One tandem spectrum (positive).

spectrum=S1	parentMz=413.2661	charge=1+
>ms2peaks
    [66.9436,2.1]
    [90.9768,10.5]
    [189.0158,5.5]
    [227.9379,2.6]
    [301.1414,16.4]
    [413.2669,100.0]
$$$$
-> [M+Na]+ of C24H38O4; a weak lead is Dioctyl Phthalate, CCCCCCCCOC(=O)c1ccccc1C(=O)OCCCCCCCC or something close to it. Likely class: Benzene and substituted derivatives. Estimated probability 0.52. Retention time: 543 s.
Fragment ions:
- 189.0158 C8H6NaO4+
- 301.1414 C16H22NaO4+ (C8H16 lost)
- 413.2669 C24H38NaO4+ precursor
Structure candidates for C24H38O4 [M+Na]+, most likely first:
- Dioctyl Phthalate, CCCCCCCCOC(=O)c1ccccc1C(=O)OCCCCCCCC: 0.41
- Diisooctyl phthalate, CC(C)CCCCCOC(=O)c1ccccc1C(=O)OCCCCCC(C)C: 0.13
- CCCCCCC(C)OC(=O)c1ccccc1C(=O)OC(C)CCCCCC: 0.05
- bis(2-methylheptyl) benzene-1,2-dicarboxylate, CCCCCC(C)COC(=O)c1ccccc1C(=O)OCC(C)CCCCC: 0.04
- none of these: 0.37

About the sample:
Sample origin: Rattus norvegicus
MS platform: Q Exactive
Preparation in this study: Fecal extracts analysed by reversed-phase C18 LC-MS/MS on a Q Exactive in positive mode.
Setting: normal light-dark cycle
Material: feces
Treatment: prebiotic diet
Data set: ONR Primary - Rat - fecal
Keywords: ONR, Stool, metabolomics, sleep, GNPS
Repository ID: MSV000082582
